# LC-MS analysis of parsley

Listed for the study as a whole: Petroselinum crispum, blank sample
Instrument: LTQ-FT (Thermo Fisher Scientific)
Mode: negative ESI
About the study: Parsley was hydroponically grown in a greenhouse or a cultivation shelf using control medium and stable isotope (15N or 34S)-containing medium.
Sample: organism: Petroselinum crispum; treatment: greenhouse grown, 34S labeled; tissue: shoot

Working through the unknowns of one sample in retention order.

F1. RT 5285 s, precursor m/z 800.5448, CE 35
789.286|49; 745.084|26; 740.526|999 <C41H75NO8P- (C2H4O2 lost)>; 739.064|27; 683.929|30
502.272|32; 496.521|21; 452.330|20; 409.265|60
Which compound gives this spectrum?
Probably PE 36:3, C41H76NO8P, as [M+CH3COO]-. Estimated probability 0.74.

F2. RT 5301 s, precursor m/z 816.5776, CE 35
793.629|38; 792.515|33; 789.453|40; 789.216|39; 772.474|32
757.272|31; 756.557|999 <C42H79NO8P- (C2H4O2 lost)>; 737.519|36; 689.532|30; 688.813|55
674.320|35; 650.124|36; 614.126|31; 581.763|31; 532.810|31
502.261|81; 473.034|36; 472.788|40; 472.579|35; 472.468|32
454.895|38; 454.831|37; 449.320|34; 409.251|76 <C23H38O4P->; 406.985|30
333.238|40; 333.143|34; 333.126|30; 326.335|29; 302.266|33
301.172|31; 299.681|39; 287.152|33; 271.084|32; 244.745|36
240.213|58
Best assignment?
Best ion formula, uncertain: C44H83NO10P-. Class: Glycerophospholipids. Estimated probability 0.81.

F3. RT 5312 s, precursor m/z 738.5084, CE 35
736.888|21; 736.365|23; 733.928|25; 721.046|34; 650.414|26
650.251|24; 613.510|26; 536.526|23; 536.292|27; 536.063|23
532.359|22; 532.236|22; 490.270|27; 487.806|22; 475.114|20
466.385|25; 458.271|106; 436.680|27; 395.363|22; 384.235|25
380.994|20; 377.828|41; 284.942|27; 279.233|999 <C18H31O2->; 279.140|26
265.284|23; 251.282|23; 241.950|22; 225.115|21; 220.914|21
220.824|22; 208.093|28; 206.004|29
Which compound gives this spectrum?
Likely formula C41H74NO8P ([M-H]-, ion C41H73NO8P-). Class: Glycerophospholipids. Estimated probability 0.81.

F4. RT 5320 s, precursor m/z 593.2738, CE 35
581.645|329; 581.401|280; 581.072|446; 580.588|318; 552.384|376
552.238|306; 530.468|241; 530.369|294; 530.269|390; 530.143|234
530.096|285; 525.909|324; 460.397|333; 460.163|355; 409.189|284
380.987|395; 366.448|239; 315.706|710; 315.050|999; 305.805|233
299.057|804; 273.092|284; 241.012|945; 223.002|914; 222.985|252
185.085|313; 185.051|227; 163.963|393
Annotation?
Best ion formula, uncertain: C27H46O12P-.

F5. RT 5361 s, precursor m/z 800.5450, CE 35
741.529|851 <C41H76NO8P-•>; 740.525|999 <C41H75NO8P- (C2H4O2 lost)>; 739.937|49; 737.142|47; 736.797|70
736.587|57; 617.664|66; 581.269|41; 556.084|41; 555.789|60
552.532|103; 526.007|40; 502.306|126 <C26H47O7P-•>; 483.002|43; 464.430|59
413.140|62; 413.059|55; 413.026|40; 412.913|51; 412.823|42
408.034|54; 407.857|62; 356.396|48; 349.855|77; 331.234|44
326.255|69; 326.165|45; 322.117|45; 322.067|39; 315.737|123
What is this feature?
Probably PE 36:3, C41H76NO8P, as [M+CH3COO]-. Estimated probability 0.74.

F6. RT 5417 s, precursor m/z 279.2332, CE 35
261.222|999 <C18H29O- (H2O lost)>; 221.165|70; 221.098|62; 204.906|82; 132.950|69
127.841|82; 121.945|93; 121.937|65; 112.065|87; 112.062|65
102.909|77; 85.112|89; 71.962|65; 71.960|63; 68.975|94
68.972|71
Best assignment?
Likely formula C18H32O2 ([M-H]-, ion C18H31O2-). Estimated probability 0.71.

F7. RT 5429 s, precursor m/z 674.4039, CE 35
648.964|29; 648.788|32; 633.790|26; 633.543|25; 616.590|24
613.913|83; 610.608|29; 609.974|35; 581.321|23; 552.771|26
552.502|90; 502.270|75; 480.501|26; 480.452|55; 476.279|207 <C23H43NO7P->
463.193|35; 441.992|32; 441.830|23; 419.063|28; 418.902|22
413.709|26; 351.973|23; 285.753|24; 279.262|31; 279.233|999 <C18H31O2->
278.967|24; 278.937|22; 276.260|28; 276.244|24; 266.220|37
260.032|23; 244.767|24; 223.771|33; 217.783|23; 215.129|477 <C11H19O4->
215.084|32
What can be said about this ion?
A weak lead: PS 28:2, C34H62NO10P, [M-H]-. Estimated probability 0.57.

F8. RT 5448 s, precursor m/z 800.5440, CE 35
785.361|25; 740.526|999 <C41H75NO8P- (C2H4O2 lost)>; 736.658|94; 581.607|39; 552.497|71 <C34H66NO4->
526.206|51; 504.591|20; 470.361|20; 409.255|33; 381.022|28
Best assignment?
Probably PE 36:3, C41H76NO8P, as [M+CH3COO]-. Estimated probability 0.74.

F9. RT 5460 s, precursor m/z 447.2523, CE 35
279.233|999 <C18H31O2->
Identity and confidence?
Tentatively CCCCCC=CCC=CCCCCCCCC(=O)OCC(O)COP(=O)(O)OC or a related isomer (C22H41O7P, [M-H]-). Class: Glycerophospholipids. Estimated probability 0.52.
Possible structures for C22H41O7P [M-H]- (probability): CCCCCC=CCC=CCCCCCCCC(=O)OCC(O)COP(=O)(O)OC (0.34) | CCCCCC=CCC=CCCCCCCCC(=O)OC(CO)COP(=O)(O)OC (in silico) (0.06) | other (0.60)

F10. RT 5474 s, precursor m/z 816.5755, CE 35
793.308|33; 757.378|32; 756.557|999 <C42H79NO8P- (C2H4O2 lost)>; 755.221|38; 752.113|34
736.769|27; 736.156|45; 736.001|43; 650.237|36; 602.472|31
602.132|28; 564.587|30; 564.482|32; 534.708|32; 534.496|44
526.318|35; 526.092|51; 525.907|33; 471.446|42; 471.272|35
471.182|27; 434.476|27; 425.001|74; 343.101|30; 343.072|29
338.132|34; 315.714|121; 287.152|28; 252.008|30; 248.287|35
248.271|31; 244.051|40; 237.997|43 <C2H9NO10P->; 232.047|45 <C8H10NO7->; 232.039|41 <C8H11NO5P->
231.735|38
What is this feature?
Best ion formula, uncertain: C44H83NO10P-.

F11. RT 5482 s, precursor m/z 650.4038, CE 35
613.544|35; 581.494|30; 570.262|27; 552.487|118; 552.358|62
552.173|26; 502.261|74; 501.951|44; 501.813|29; 496.577|33
496.517|30; 480.353|49; 480.285|39; 480.221|29; 480.131|29
463.797|32; 454.233|28; 454.154|37; 453.950|36; 452.279|341 <C21H43NO7P->
422.958|33; 394.671|34; 381.068|41; 334.846|165; 255.233|809 <C16H31O2->
255.102|36; 244.307|32; 215.264|26; 215.129|999 <C11H19O4->; 214.988|27
189.982|32; 189.970|25; 189.954|34; 184.237|29; 180.814|25
Best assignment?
Best ion formula, uncertain: C32H61NO10P-. Estimated probability 0.54.

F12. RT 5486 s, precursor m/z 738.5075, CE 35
650.024|31; 581.604|62; 552.499|80 <C34H66NO4->; 526.157|57; 502.267|43
480.408|47 <C29H54NO4->; 476.279|36; 458.267|63 <C23H41NO6P->; 442.013|28; 410.413|20
409.271|26; 363.933|22; 355.927|21; 334.857|24; 334.835|32
279.233|999 <C18H31O2->; 230.201|23
What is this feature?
Likely formula C41H74NO8P ([M-H]-, ion C41H73NO8P-). Class: Glycerophospholipids. Estimated probability 0.96.

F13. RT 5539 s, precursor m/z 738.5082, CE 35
502.294|55 <C25H45NO7P->; 476.279|22; 458.270|62 <C23H41NO6P->; 436.150|29; 322.164|23
307.125|26; 290.800|30; 279.233|999 <C18H31O2->; 277.211|20; 263.108|31
218.030|22
What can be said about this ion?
Likely formula C41H74NO8P ([M-H]-, ion C41H73NO8P-). Class: Glycerophospholipids. Estimated probability 0.97.

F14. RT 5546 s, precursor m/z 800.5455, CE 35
789.268|70; 742.574|26; 742.026|27; 740.918|22; 740.526|999 <C41H75NO8P- (C2H4O2 lost)>
696.957|27; 678.643|39; 593.947|20; 593.586|24; 581.643|20
562.640|26; 552.500|52 <C34H66NO4->; 526.251|27; 516.793|26; 424.084|20
391.398|26; 373.115|36; 334.841|51; 315.712|46; 313.236|25
276.073|33; 262.992|25; 251.123|31; 224.895|21
Best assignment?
Probably PE 36:3, C41H76NO8P, as [M+CH3COO]-. Estimated probability 0.74.

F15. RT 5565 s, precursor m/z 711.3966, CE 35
690.747|24; 665.392|999 <C36H57O11- (CH2O2 lost)>; 613.732|22; 585.954|25; 552.501|112
489.317|24; 486.142|22; 454.043|33; 448.407|21; 448.306|28
448.247|31; 433.210|55; 334.854|74; 295.866|20
What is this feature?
Best ion formula, uncertain: C37H59O13-. Estimated probability 0.83.

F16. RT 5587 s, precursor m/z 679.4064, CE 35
650.047|178; 628.015|92; 627.880|84; 613.867|105; 613.698|92
581.559|313; 557.769|93; 552.537|212; 552.484|172; 543.155|106
526.174|260; 502.300|71; 502.263|118; 485.272|176; 480.562|109
480.426|230; 474.391|116; 474.335|107 <C29H46O5-•>; 474.268|72; 463.130|77
447.225|770 <C21H35O10->; 442.003|204; 429.214|390 <C21H33O9->; 427.778|76; 409.277|249 <C27H37O3->
397.428|98; 381.054|173; 381.030|120; 380.999|83; 349.041|73
348.956|73; 334.861|198; 315.711|182; 249.186|999 <C16H25O2->; 236.250|75
211.134|799 <C12H19O3->
What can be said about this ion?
Best ion formula, uncertain: C37H59O11-. Estimated probability 0.59.
